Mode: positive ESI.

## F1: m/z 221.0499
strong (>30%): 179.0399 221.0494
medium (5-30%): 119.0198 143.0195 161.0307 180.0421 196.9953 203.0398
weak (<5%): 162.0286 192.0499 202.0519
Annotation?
Precursor loses H2O to 203.0398, C2H2O to 179.0399. Formula: undetermined. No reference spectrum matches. tR 0.3 min.

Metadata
Organism: Mus musculus
MS platform: Bruker impact HD (Q-TOF)
Preparation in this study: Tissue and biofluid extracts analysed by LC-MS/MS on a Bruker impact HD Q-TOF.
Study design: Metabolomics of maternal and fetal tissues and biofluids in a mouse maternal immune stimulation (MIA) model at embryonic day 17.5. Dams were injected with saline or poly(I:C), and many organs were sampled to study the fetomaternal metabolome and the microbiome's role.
Run details: time: embryonic day 17.5
Dataset: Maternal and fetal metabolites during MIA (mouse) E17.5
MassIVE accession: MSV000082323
